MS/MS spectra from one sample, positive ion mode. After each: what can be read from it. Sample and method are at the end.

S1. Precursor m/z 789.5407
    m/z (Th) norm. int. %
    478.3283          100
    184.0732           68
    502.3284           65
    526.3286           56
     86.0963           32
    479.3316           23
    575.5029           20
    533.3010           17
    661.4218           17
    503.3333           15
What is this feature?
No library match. No confident formula. Low-mass fragments fit 86.0963 C5H12N+.

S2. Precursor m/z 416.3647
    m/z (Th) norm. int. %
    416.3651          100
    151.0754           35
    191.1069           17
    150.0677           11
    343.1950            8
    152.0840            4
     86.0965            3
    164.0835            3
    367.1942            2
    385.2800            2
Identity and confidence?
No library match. Formula candidates: C24H51NO2P+ 0.11. Low-mass fragments fit 86.0965 C5H12N+.

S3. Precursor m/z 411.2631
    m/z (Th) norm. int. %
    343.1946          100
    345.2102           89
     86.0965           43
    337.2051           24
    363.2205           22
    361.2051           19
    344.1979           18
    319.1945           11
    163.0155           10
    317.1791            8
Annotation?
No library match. Formula candidates: C25H35N2O3+ 0.17. Low-mass fragments fit 86.0965 C5H12N+.

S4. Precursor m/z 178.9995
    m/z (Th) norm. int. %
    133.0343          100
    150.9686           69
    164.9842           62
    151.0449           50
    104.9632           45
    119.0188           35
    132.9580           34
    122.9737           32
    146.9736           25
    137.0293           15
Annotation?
Likely inorganic or metal-containing ion.

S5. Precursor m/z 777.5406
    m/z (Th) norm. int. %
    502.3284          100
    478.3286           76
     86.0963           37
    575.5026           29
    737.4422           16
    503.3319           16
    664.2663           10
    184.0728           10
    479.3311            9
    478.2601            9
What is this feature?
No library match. No confident formula. Low-mass fragments fit 86.0963 C5H12N+.

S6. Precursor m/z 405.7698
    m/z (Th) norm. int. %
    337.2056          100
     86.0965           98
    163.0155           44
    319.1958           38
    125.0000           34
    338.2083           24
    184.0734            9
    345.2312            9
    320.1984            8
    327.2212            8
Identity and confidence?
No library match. No confident formula. Low-mass fragments fit 86.0965 C5H12N+.

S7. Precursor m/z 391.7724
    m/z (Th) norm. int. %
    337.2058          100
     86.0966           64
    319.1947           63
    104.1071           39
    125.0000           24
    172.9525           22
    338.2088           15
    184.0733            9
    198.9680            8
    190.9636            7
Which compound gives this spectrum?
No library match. No confident formula. Low-mass fragments fit 104.1071 C5H14NO+, 86.0966 C5H12N+.

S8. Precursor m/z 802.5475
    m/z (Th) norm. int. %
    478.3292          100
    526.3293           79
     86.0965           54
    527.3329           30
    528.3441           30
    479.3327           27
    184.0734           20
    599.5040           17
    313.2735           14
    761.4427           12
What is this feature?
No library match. No confident formula. Low-mass fragments fit 86.0965 C5H12N+.

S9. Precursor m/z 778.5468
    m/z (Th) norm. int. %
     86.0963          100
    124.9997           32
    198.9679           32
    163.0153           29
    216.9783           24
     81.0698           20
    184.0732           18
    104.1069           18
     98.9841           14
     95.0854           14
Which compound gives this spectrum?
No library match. No confident formula. Low-mass fragments fit 104.1069 C5H14NO+, 95.0854 C7H11+, 86.0963 C5H12N+, 81.0698 C6H9+.

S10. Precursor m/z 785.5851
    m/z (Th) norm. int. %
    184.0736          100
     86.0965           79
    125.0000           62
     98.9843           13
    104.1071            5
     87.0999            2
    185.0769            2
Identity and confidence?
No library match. No confident formula. Low-mass fragments fit 104.1071 C5H14NO+, 86.0965 C5H12N+.

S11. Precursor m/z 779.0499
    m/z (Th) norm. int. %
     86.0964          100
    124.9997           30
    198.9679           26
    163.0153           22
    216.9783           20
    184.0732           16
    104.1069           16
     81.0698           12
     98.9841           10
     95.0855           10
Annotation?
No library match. No confident formula. Low-mass fragments fit 104.1069 C5H14NO+, 95.0855 C7H11+, 86.0964 C5H12N+, 81.0698 C6H9+.

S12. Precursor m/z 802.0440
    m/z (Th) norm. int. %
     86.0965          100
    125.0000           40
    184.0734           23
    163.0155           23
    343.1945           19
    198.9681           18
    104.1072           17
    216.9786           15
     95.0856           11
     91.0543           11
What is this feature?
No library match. No confident formula. Low-mass fragments fit 104.1072 C5H14NO+, 95.0856 C7H11+, 91.0543 C7H7+, 86.0965 C5H12N+.

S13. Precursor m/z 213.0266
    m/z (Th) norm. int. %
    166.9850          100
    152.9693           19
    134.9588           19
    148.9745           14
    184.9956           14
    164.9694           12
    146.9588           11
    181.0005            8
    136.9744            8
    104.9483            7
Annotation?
Likely inorganic or metal-containing ion.

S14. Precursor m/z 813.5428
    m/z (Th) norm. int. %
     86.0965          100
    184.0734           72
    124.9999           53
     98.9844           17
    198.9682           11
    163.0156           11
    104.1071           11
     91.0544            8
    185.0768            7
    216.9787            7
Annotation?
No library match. No confident formula. Low-mass fragments fit 104.1071 C5H14NO+, 91.0544 C7H7+, 86.0965 C5H12N+.

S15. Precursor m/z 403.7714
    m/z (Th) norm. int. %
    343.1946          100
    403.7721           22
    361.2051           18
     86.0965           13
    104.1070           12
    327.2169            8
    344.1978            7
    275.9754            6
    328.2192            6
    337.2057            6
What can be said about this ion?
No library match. No confident formula. Low-mass fragments fit 104.1070 C5H14NO+, 86.0965 C5H12N+.
